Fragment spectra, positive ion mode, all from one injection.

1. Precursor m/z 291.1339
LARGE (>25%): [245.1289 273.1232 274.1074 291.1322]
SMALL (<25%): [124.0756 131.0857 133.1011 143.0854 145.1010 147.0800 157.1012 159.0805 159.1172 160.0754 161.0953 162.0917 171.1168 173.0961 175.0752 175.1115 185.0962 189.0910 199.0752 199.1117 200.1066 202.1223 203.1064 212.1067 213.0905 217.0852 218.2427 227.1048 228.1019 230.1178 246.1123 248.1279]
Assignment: Precursor loses NH3 to 274.1074, H2O to 273.1232, CH3NO to 246.1123, CH2O2 to 245.1289. Candidate ion formulas, none certain: C15H19N2O4+, score 0.92. Top candidate: [M+H]+ of C15H18N2O4. Under C15H19N2O4+: fragments: 274.1074 C15H16NO4+, 273.1232 C15H17N2O3+, 248.1279 C14H18NO3+, 246.1123 C14H16NO3+, 245.1289 C14H17N2O2+, 230.1178 C14H16NO2+, 228.1019 C14H14NO2+, 212.1067 C14H14NO+, 203.1064 C13H15O2+, 202.1223 C13H16NO+, 199.1117 C14H15O+, 199.0752 C13H11O2+, 189.0910 C12H13O2+, 185.0962 C13H13O+, 175.1115 C12H15O+, 175.0752 C11H11O2+, 173.0961 C12H13O+, 171.1168 C13H15+, 162.0917 C10H12NO+, 160.0754 C10H10NO+, 159.1172 C12H15+, 159.0805 C11H11O+, 157.1012 C12H13+, 147.0800 C10H11O+, 145.1010 C11H13+, 143.0854 C11H11+, 133.1011 C10H13+, 131.0857 C10H11+, 124.0756 C7H10NO+. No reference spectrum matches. Retention time: 3.3 min.

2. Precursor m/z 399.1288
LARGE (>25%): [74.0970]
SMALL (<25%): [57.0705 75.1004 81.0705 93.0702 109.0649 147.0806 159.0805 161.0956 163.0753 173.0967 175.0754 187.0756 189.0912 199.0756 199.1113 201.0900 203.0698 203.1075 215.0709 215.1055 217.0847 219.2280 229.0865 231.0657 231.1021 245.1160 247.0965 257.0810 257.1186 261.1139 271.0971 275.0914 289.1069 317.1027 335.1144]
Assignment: Ion C18H23O10+, likely [M+H]+ of C18H22O10; structure open. Much of the strong signal is not assigned to this ion. Retention time: 3.3 min.

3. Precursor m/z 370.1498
LARGE (>25%): [74.0971 [C4H12N+]]
SMALL (<25%): [57.0707 [C4H9+] 159.0805 [C11H11O+] 187.0757 [C12H11O2+] 203.1060 278.1033 [C14H16NO5+ (loss of C3H8O3)] 289.1067 292.1188 [C15H18NO5+ (loss of C2H6O3)] 334.1308 335.1113 338.1242 [C16H20NO7+ (loss of CH4O)] 352.1407 [C17H22NO7+ (loss of H2O)]]
Assignment: Tentative composition C17H24NO8+. Estimated probability 0.81. Retention time: 3.3 min.

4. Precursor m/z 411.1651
LARGE (>25%): [74.0970]
SMALL (<25%): [57.0705 [C4H9+] 83.0496 [C5H7O+] 95.0495 [C6H7O+] 121.0647 [C8H9O+] 123.0804 [C8H11O+] 147.0797 159.0803 [C11H11O+] 171.0808 [C12H11O+] 175.0758 [C11H11O2+] 185.0959 [C13H13O+] 189.0913 [C12H13O2+] 199.0751 [C13H11O2+] 201.0907 [C13H13O2+] 203.0711 [C12H11O3+] 203.1078 [C13H15O2+] 215.1066 [C14H15O2+] 217.0859 [C13H13O3+] 227.0694 227.1069 [C15H15O2+] 231.1024 [C14H15O3+] 241.0861 241.1227 [C16H17O2+] 245.0819 [C14H13O4+] 255.1006 259.0968 [C15H15O4+] 269.0815 269.1152 271.0967 273.1122 [C16H17O4+] 287.0917 301.1066 301.1436 [C18H21O4+] 329.1029 [C18H17O6+ (loss of C2H10O3)] 347.1154 393.1151]
Assignment: Tentative composition C20H27O9+. Estimated probability 0.86. Retention time: 3.3 min.

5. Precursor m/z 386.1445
LARGE (>25%): [74.0971]
SMALL (<25%): [57.0708 [C4H9+] 217.8709 277.1086 [C15H17O5+] 323.1111 351.1064]
Assignment: Tentative composition C17H24NO9+. This scan alone may not settle the call. Estimated probability 0.79. Retention time: 3.3 min.

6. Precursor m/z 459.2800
LARGE (>25%): [89.0602 [C4H9O2+ from *CCOCCO] 133.0860 [C6H13O3+ from *CCOCCOCCO]]
SMALL (<25%): [74.0970 87.0445 [C4H7O2+]]
Assignment: [M+H]+ of C20H42O11, probably decaethylene glycol, OCCOCCOCCOCCOCCOCCOCCOCCOCCOCCO. Class: Organooxygen compounds. Estimated probability 0.90. Retention time: 3.3 min.
Chance of each structure for C20H42O11 [M+H]+: 0.90 decaethylene glycol, OCCOCCOCCOCCOCCOCCOCCOCCOCCOCCO; 0.10 other

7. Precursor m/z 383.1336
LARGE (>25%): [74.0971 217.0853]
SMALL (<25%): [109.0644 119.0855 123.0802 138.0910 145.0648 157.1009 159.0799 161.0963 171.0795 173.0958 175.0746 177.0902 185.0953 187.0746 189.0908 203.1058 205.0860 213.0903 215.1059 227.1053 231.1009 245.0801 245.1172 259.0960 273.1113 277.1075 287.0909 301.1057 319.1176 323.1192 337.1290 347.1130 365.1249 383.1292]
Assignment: The ion is C18H23O9+. Another ion of the same compound would help confirm this. Retention time: 3.4 min.

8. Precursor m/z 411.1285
LARGE (>25%): [74.0971 217.9069]
SMALL (<25%): [57.0707 [C4H9+] 93.0701 [C7H9+] 109.0651 [C7H9O+] 145.1015 [C11H13+] 149.0598 [C9H9O2+] 157.1019 [C12H13+] 169.1008 [C13H13+] 171.0810 [C12H11O+] 185.0947 187.0759 [C12H11O2+] 201.0912 [C13H13O2+] 203.1071 [C13H15O2+] 213.0910 [C14H13O2+] 213.1274 [C15H17O+] 215.1074 [C14H15O2+] 217.0865 [C13H13O3+] 227.0710 [C14H11O3+] 229.0871 [C14H13O3+] 241.0858 [C15H13O3+] 243.1024 [C15H15O3+] 255.1017 [C16H15O3+] 259.0967 [C15H15O4+] 259.1328 [C16H19O3+] 273.0768 [C15H13O5+] 283.1314 287.0916 [C16H15O5+] 301.1081 [C17H17O5+] 315.0882 [C17H15O6+ (loss of C2H8O4)] 347.1115 351.1080 [C17H19O8+ (loss of C2H4O2)] 375.1514 393.1178 393.1715 411.1234]
Assignment: Tentative composition C19H23O10+. Estimated probability 0.66. Retention time: 3.4 min.

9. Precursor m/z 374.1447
LARGE (>25%): [74.0971 [C4H12N+]]
SMALL (<25%): [57.0706 [C4H9+] 265.1070 [C14H17O5+] 293.1008 339.1052]
Assignment: Tentative composition C16H24NO9+. Another ion of the same compound would help confirm this. Estimated probability 0.86. Retention time: 3.4 min.

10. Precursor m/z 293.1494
LARGE (>25%): [136.0759 [C8H10NO+] 145.1017 [C11H13+] 159.0806 [C11H11O+] 173.0959 [C12H13O+] 187.0751 [C12H11O2+] 187.1117 [C13H15O+] 201.0909 [C13H13O2+ (loss of C2H8N2O2)] 248.1277 258.1125 [C15H16NO3+ (loss of H2O + NH3)] 275.1367 293.1491 [C15H21N2O4+ (precursor)]]
SMALL (<25%): [105.0703 [C8H9+] 109.0655 [C7H9O+] 119.0860 [C9H11+] 124.0758 [C7H10NO+] 131.0858 [C10H11+] 133.1014 [C10H13+] 145.0649 [C10H9O+] 147.0807 [C10H11O+] 157.1013 [C12H13+] 159.1172 [C12H15+] 161.0964 [C11H13O+] 171.0801 [C12H11O+] 176.0946 [C10H12N2O+•] 177.0916 [C11H13O2+] 191.0703 [C11H11O3+] 191.1067 [C12H15O2+] 205.0863 [C12H13O3+ (loss of C3H8N2O)] 219.1021 [C13H15O3+ (loss of C2H6N2O)] 219.2034 220.1338 [C13H18NO2+ (loss of C2H3NO2)] 229.0859 [C14H13O3+ (loss of CH8N2O)] 230.1171 233.0788 247.0993 247.1340]
Assignment: The ion is C15H21N2O4+. This scan alone may not settle the call. Estimated probability 0.93. Retention time: 3.5 min.
Chance of each structure for C15H20N2O4 [M+H]+: 0.21 Bripiodionen, CC(C)C1OC(=C2C(=O)C(CC(N)=O)N=C2O)C=CC1C; 0.16 Epiderstatin, CC1CC(C)C(O)=NC1=CC(=O)CC1CC(=O)N=C(O)C1; 0.03 CC1CC(C)C(O)=C(C(=N)CC2CC(=O)NC(=O)C2)C1=O; 0.60 other

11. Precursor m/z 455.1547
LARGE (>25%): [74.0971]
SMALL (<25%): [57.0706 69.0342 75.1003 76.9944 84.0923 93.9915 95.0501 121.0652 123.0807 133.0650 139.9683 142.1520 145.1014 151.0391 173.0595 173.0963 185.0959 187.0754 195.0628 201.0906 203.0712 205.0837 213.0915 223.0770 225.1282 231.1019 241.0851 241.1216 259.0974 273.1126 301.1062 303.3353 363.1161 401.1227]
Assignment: Tentative composition C21H27O11+. Much of the strong signal is not assigned to this ion. Retention time: 3.5 min.

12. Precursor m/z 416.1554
LARGE (>25%): [74.0970]
SMALL (<25%): [57.0706 [C4H9+] 217.7918]
Assignment: Tentative composition C18H26NO10+. This scan alone may not settle the call. Estimated probability 0.87. Retention time: 3.5 min.

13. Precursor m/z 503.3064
LARGE (>25%): [74.0970 89.0602 [C4H9O2+] 133.0863 [C6H13O3+] 218.1759]
SMALL (<25%): [57.0705 [C4H9+] 75.1004 87.0442 [C4H7O2+] 153.0547 [C8H9O3+] 155.0698 [C8H11O3+] 161.0608 [C10H9O2+] 183.0218 271.8374 303.3251]
Assignment: Tentatively undecaethylene glycol, OCCOCCOCCOCCOCCOCCOCCOCCOCCOCCOCCO (C22H46O12, [M+H]+). Another ion of the same compound would help confirm this. Estimated probability 0.57. Retention time: 3.6 min.

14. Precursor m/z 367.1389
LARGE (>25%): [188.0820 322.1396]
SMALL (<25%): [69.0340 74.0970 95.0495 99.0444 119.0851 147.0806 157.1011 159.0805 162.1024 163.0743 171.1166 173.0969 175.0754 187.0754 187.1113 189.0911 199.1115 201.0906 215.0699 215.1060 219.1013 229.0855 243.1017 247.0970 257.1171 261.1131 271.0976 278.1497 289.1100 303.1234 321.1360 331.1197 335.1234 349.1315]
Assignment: Ion C18H23O8+, likely [M+H]+ of C18H22O8; structure open. Retention time: 3.6 min.

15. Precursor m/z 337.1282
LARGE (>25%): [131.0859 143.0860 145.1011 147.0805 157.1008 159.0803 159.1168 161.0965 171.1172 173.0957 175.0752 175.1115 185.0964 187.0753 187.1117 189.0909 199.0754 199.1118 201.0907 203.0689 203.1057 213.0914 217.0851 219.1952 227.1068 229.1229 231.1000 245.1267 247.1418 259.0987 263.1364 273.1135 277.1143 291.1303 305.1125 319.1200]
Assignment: Precursor loses CH2O2 + H2O to 273.1135, C6H10O5 to 175.0752, C6H8O6 to 161.0965. Low-mass fragments fit 171.1172 C13H15+, 147.0805 C10H11O+, 143.0860 C11H11+, 131.0859 C10H11+. No formula scored well. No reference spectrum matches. Retention time: 3.6 min.

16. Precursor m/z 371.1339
LARGE (>25%): [74.0971 218.2704]
SMALL (<25%): [69.0340 [C4H5O+] 109.0656 [C7H9O+] 119.0858 [C9H11+] 131.0851 [C10H11+] 137.0594 [C8H9O2+] 147.0805 [C10H11O+] 149.0967 [C10H13O+] 151.0753 [C9H11O2+] 157.1011 [C12H13+] 159.0804 [C11H11O+] 159.1165 [C12H15+] 161.0589 161.0959 [C11H13O+] 163.0749 [C10H11O2+] 169.1013 [C13H13+] 173.0589 173.0960 [C12H13O+] 175.0751 [C11H11O2+] 177.0902 183.0806 [C13H11O+] 185.0960 [C13H13O+] 187.0760 [C12H11O2+] 187.1098 189.0909 [C12H13O2+] 191.0700 [C11H11O3+] 191.1065 [C12H15O2+] 201.0903 203.0703 [C12H11O3+] 203.1064 [C13H15O2+] 205.0858 [C12H13O3+] 219.1013 [C13H15O3+] 261.1113 307.1190 [C16H19O6+ (loss of CH2O2 + H2O)] 353.1344]
Assignment: Tentative composition C17H23O9+. Estimated probability 0.63. Retention time: 3.6 min.

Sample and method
Source given for the study: environmental samples
Instrument: Q Exactive
Study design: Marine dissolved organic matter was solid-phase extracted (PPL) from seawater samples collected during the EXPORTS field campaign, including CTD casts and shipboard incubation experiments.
Method: LC-MS/MS positive mode, Q Exactive
Material: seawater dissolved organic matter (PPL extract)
Setting: CTD cast seawater
Title: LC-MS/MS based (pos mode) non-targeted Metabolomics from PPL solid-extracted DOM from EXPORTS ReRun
